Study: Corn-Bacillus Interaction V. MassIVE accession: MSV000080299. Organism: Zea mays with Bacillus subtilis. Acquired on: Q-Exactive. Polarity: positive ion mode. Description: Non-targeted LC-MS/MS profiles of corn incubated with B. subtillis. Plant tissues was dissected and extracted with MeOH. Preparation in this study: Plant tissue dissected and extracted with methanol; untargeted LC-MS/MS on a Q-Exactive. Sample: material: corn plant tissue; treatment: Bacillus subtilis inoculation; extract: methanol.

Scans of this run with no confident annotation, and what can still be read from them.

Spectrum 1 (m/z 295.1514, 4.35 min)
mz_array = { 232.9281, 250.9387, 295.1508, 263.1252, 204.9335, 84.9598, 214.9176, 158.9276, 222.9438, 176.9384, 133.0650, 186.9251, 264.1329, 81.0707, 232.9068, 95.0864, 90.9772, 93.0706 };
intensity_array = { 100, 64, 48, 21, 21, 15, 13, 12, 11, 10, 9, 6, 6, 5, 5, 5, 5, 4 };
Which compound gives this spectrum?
Likely formula C14H24O5 ([M+Na]+, ion C14H24NaO5+). Some main peaks are unassigned, so the spectrum may be mixed.

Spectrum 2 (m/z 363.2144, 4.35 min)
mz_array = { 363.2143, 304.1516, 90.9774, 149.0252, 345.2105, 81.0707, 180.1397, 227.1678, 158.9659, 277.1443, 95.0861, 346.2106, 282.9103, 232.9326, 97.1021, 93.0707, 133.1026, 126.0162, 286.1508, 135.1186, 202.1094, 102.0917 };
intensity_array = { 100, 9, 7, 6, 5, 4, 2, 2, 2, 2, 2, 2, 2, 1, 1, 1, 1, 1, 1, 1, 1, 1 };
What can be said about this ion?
Tentative composition C19H32NaO5+. This ion alone may not settle the call.

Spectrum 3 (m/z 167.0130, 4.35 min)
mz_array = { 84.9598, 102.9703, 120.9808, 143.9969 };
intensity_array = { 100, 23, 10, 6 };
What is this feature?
Reads as inorganic or metal-containing ion.

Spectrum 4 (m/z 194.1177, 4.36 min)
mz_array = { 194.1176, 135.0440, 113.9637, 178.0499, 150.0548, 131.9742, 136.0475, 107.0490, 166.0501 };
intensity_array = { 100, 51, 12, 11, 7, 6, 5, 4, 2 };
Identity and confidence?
Likely formula C11H15NO2 ([M+H]+, ion C11H16NO2+).
Peak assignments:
107.0490 = C7H7O+ loss of C4H9NO
135.0440 = C8H7O2+ loss of C3H9N
150.0548 = C8H8NO2+ loss of C3H8
194.1176 = precursor

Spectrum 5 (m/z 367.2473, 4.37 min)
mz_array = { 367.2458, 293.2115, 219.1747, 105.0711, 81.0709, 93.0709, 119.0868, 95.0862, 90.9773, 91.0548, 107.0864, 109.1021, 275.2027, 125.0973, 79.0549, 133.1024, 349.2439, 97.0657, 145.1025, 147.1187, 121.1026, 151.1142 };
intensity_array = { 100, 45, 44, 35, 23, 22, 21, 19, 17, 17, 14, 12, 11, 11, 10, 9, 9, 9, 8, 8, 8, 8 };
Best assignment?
Fragments with one fitting formula: 95.0862 C7H11+, 91.0548 C7H7+, 79.0549 C6H7+. Often a marker: 91.0548 (benzyl or tropylium); isomers are possible. No formula scored well. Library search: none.

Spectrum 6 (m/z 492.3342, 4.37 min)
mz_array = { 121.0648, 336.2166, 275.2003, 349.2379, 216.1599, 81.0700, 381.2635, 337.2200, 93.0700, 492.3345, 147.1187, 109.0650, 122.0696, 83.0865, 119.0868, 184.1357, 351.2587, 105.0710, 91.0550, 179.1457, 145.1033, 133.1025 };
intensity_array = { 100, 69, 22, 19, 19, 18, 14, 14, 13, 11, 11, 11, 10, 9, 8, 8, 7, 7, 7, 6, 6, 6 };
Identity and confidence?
Fragments with one fitting formula: 121.0648 C8H9O+, 109.0650 C7H9O+, 93.0700 C7H9+, 91.0550 C7H7+, 81.0700 C6H9+. No formula scored well. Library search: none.

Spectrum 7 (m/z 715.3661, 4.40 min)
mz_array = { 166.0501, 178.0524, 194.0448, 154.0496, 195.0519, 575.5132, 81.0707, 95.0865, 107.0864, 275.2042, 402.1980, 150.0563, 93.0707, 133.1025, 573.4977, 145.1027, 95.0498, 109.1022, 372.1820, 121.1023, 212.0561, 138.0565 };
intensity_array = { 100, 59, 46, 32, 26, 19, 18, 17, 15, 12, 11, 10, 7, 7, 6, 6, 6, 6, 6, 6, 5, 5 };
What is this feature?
Fragments with one fitting formula: 95.0498 C6H7O+, 93.0707 C7H9+, 81.0707 C6H9+. No formula scored well. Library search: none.

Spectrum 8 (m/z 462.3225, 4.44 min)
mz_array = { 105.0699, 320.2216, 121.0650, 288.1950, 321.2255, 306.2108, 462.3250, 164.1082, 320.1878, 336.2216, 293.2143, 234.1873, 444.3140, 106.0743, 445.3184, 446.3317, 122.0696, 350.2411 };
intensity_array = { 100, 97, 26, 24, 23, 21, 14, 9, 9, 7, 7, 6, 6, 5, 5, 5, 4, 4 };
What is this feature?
Tentative composition C27H44NO5+. A better scan would help confirm this.
Peak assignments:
105.0699 = C8H9+
121.0650 = C8H9O+
288.1950 = C18H26NO2+ loss of C9H18O3
320.2216 = C19H30NO3+ loss of C8H14O2
462.3250 = precursor

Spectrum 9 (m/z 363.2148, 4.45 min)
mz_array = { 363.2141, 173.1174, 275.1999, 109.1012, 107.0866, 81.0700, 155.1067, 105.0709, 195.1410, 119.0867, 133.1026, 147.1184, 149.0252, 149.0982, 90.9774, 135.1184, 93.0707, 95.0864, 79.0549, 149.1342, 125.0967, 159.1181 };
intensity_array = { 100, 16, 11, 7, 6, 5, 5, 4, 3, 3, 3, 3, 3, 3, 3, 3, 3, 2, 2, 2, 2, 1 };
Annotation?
Likely formula C19H32O5 ([M+Na]+, ion C19H32NaO5+). A better scan would help confirm this.
Peak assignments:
79.0549 = C6H7+
81.0700 = C6H9+
93.0707 = C7H9+
95.0864 = C7H11+
105.0709 = C8H9+
107.0866 = C8H11+
109.1012 = C8H13+
125.0967 = C8H13O+
155.1067 = C9H15O2+
173.1174 = C9H17O3+ loss of C10H15NaO2
275.1999 = C18H27O2+ loss of CH5NaO3
363.2141 = precursor

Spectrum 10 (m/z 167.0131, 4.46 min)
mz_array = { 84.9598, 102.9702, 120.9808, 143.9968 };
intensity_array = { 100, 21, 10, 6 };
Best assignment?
Reads as inorganic or metal-containing ion.

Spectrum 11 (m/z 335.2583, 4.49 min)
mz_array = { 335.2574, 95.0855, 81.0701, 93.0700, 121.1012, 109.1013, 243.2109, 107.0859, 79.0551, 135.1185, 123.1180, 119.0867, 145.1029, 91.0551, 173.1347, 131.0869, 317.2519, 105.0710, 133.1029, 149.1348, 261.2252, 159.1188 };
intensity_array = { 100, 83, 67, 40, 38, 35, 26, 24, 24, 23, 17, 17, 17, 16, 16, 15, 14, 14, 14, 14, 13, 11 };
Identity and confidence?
Composition C21H35O3+; not identified further. A better scan would help confirm this.
Peak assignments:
79.0551 = C6H7+
81.0701 = C6H9+
91.0551 = C7H7+
93.0700 = C7H9+
95.0855 = C7H11+
107.0859 = C8H11+
109.1013 = C8H13+
121.1012 = C9H13+
243.2109 = C18H27+ loss of C3H8O3
335.2574 = precursor

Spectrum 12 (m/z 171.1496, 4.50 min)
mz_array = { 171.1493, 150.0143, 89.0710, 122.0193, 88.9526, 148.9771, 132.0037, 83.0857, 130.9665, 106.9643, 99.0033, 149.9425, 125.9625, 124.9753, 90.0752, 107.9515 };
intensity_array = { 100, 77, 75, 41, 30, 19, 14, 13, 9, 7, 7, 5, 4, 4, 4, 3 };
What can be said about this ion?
Tentative composition C9H19N2O+. The call may need more than this one scan.

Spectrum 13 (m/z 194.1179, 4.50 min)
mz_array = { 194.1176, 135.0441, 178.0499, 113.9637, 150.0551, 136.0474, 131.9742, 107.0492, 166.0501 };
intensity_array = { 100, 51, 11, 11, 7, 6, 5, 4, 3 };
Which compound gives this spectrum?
Likely formula C11H15NO2 ([M+H]+, ion C11H16NO2+).
Peak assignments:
107.0492 = C7H7O+ loss of C4H9NO
135.0441 = C8H7O2+ loss of C3H9N
150.0551 = C8H8NO2+ loss of C3H8
194.1176 = precursor

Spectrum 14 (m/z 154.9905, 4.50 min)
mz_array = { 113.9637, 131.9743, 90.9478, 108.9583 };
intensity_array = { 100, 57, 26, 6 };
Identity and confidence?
Reads as inorganic or metal-containing ion.

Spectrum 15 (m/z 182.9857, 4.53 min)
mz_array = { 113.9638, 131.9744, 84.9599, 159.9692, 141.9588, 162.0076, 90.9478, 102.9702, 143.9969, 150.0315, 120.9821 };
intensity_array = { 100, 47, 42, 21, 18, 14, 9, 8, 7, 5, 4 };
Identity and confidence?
Reads as inorganic or metal-containing ion.
